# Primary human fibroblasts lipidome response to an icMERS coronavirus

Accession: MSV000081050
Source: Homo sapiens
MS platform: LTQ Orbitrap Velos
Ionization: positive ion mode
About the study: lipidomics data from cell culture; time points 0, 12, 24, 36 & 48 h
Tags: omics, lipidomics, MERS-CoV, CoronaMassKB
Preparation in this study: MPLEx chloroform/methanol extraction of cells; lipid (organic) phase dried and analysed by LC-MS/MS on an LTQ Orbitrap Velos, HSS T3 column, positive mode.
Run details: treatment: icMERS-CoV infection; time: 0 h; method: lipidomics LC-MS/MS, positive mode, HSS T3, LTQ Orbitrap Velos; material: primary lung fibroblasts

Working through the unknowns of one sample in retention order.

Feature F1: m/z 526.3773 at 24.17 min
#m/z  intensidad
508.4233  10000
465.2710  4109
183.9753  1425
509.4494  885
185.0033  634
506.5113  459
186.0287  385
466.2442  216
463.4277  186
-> Ion formula probably C26H55NO7P+. The selected precursor is its M+2 isotope peak.

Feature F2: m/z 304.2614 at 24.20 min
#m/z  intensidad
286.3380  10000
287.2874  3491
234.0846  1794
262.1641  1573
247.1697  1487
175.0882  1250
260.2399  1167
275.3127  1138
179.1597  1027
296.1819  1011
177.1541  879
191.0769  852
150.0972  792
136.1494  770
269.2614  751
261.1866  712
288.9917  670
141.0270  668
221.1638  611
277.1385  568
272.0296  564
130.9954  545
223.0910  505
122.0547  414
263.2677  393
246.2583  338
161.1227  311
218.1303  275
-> Ion formula C18H35NNaO+; adduct and structure open. This ion alone may not settle the call. Much of the strong signal is not assigned to this ion.

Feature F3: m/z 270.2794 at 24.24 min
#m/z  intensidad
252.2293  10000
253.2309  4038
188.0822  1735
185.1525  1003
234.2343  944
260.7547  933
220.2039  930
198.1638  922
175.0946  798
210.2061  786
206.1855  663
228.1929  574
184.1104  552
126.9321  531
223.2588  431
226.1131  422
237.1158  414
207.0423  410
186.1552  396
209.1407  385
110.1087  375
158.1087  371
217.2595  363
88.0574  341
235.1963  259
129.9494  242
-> Ion formula probably C17H36NO+. Much of the strong signal is not assigned to this ion.

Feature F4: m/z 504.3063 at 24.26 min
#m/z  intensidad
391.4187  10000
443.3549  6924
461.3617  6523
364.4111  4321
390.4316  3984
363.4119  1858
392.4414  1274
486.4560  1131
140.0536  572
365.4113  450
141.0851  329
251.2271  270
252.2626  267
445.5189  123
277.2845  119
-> Ion formula C23H48NNaO7P+; adduct and structure open. This scan alone may not settle the call. Much of the strong signal is not assigned to this ion.

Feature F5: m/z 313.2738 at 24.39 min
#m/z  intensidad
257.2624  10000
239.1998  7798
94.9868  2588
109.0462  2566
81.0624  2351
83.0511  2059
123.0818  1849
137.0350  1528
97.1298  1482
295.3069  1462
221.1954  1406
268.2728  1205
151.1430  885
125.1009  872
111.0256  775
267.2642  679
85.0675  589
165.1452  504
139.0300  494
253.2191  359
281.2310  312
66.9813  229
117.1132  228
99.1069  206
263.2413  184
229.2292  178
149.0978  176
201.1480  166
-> Ion formula probably C19H37O3+. Much of the strong signal is not assigned to this ion.

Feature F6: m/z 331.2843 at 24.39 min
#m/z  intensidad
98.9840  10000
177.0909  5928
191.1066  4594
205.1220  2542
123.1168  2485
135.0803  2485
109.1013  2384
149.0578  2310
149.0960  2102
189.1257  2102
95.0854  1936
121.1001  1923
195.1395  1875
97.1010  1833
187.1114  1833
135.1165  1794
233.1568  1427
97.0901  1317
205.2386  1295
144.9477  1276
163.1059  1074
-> Ion formula probably C19H39O4+. This ion alone may not settle the call.

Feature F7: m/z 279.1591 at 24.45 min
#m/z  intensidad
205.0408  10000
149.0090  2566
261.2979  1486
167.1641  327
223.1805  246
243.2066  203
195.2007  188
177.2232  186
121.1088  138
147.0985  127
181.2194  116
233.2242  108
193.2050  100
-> Ion formula C16H23O4+; adduct and structure open. This scan alone may not settle the call. Much of the strong signal is not assigned to this ion.

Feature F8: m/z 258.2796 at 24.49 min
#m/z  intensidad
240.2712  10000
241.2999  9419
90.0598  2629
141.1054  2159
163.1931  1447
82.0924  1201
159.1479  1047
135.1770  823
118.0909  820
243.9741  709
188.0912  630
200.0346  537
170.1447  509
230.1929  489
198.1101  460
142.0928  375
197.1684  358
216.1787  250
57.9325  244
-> Ion formula probably C16H36NO+. Much of the strong signal is not assigned to this ion.

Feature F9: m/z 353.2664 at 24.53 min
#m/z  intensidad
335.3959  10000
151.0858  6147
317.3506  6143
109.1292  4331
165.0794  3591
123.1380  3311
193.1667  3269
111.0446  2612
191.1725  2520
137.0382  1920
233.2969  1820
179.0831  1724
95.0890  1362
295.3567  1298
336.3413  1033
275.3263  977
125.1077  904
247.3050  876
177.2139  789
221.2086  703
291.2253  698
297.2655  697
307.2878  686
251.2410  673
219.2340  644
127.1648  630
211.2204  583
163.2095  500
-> Small ions: 125.1077 C7H13N2+, 111.0446 C6H7O2+.

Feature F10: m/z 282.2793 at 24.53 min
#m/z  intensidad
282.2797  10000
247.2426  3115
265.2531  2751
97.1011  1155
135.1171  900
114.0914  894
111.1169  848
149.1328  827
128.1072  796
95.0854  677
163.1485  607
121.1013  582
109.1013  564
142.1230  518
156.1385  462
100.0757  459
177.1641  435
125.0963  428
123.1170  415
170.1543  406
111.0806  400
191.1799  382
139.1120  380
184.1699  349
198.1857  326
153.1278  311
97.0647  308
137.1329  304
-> Tentatively the lipid FA 18:1 amide (C18H35NO, [M+H]+).
Annotated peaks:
  95.0854 = C7H11+ (loss of C11H25NO)
  97.0647 = C6H9O+ (loss of C12H27N)
  97.1011 = C7H13+ (loss of C11H23NO)
  100.0757 = C5H10NO+ (loss of C13H26)
  109.1013 = C8H13+ (loss of C10H23NO)
  111.0806 = C7H11O+ (loss of C11H25N)
  111.1169 = C8H15+ (loss of C10H21NO)
  114.0914 = C6H12NO+ (loss of C12H24)
  121.1013 = C9H13+ (loss of C9H23NO)
  123.1170 = C9H15+ (loss of C9H21NO)
  125.0963 = C8H13O+ (loss of C10H23N)
  128.1072 = C7H14NO+ (loss of C11H22)
  135.1171 = C10H15+ (loss of C8H21NO)
  137.1329 = C10H17+ (loss of C8H19NO)
  139.1120 = C9H15O+ (loss of C9H21N)
  142.1230 = C8H16NO+ (loss of C10H20)
  149.1328 = C11H17+ (loss of C7H19NO)
  153.1278 = C10H17O+ (loss of C8H19N)
  156.1385 = C9H18NO+ (loss of C9H18)
  170.1543 = C10H20NO+ (loss of C8H16)
  184.1699 = C11H22NO+ (loss of C7H14)
  198.1857 = C12H24NO+ (loss of C6H12)
  247.2426 = C18H31+ (loss of H2O + NH3)
  265.2531 = C18H33O+ (loss of NH3)
  282.2797 = C18H36NO+ precursor

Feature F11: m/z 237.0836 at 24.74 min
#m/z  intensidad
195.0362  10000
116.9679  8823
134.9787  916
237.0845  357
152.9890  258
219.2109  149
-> Reads as calcium adduct ion (CaC8H21O3S+).

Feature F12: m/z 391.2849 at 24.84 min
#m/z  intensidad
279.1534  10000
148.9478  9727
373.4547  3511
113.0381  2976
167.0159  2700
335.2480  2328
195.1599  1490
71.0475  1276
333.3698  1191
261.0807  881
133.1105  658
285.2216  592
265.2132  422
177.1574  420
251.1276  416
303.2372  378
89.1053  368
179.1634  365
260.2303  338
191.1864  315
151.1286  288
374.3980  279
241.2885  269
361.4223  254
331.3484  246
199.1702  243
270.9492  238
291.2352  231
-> Ion formula probably C24H39O4+. Much of the strong signal is not assigned to this ion.

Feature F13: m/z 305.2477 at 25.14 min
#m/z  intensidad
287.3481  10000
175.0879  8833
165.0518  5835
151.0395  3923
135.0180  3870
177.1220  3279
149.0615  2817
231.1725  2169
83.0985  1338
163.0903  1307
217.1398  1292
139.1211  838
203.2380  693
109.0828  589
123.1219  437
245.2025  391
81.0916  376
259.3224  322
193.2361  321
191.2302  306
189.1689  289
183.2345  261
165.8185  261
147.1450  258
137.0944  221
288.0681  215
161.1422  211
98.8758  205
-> Ion formula C20H33O2+; adduct and structure open. This scan alone may not settle the call. Much of the strong signal is not assigned to this ion.

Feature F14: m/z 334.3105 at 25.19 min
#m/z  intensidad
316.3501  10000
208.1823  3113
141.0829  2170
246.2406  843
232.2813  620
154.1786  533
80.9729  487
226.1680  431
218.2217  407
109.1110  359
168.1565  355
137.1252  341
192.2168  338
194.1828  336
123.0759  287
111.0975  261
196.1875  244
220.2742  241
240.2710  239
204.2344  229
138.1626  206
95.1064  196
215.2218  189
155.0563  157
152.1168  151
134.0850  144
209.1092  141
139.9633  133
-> Ion formula probably C22H40NO+. Much of the strong signal is not assigned to this ion.

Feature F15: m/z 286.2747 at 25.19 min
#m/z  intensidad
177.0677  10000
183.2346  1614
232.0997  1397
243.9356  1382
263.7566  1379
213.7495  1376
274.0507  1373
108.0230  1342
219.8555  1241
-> Ion formula probably C17H36NO2+.

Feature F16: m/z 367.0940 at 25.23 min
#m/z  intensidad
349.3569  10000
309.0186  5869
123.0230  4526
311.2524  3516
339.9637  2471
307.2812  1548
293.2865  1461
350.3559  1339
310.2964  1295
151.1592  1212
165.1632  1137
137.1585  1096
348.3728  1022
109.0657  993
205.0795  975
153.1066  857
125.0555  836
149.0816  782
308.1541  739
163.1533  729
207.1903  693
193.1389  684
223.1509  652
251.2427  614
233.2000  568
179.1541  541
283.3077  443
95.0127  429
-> Small ions: 165.1632 C12H21+, 109.0657 C7H9O+.

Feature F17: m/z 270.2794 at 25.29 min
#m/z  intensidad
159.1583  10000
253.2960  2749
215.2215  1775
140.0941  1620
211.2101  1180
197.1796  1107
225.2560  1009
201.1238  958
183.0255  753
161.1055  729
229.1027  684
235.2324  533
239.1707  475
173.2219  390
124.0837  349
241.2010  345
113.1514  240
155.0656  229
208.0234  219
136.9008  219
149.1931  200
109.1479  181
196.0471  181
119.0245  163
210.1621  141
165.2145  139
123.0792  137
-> Ion formula probably C17H36NO+. Much of the strong signal is not assigned to this ion.

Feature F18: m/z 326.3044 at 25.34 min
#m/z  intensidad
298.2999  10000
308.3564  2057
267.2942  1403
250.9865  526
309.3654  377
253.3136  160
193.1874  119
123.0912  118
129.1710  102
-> Ion formula probably C20H40NO2+. Much of the strong signal is not assigned to this ion.

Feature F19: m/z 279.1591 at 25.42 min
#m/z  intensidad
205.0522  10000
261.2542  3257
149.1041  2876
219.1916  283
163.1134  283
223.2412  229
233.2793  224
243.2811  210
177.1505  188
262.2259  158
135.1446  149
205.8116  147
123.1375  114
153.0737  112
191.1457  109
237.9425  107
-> Ion formula C16H23O4+; adduct and structure open. This scan alone may not settle the call. Much of the strong signal is not assigned to this ion.
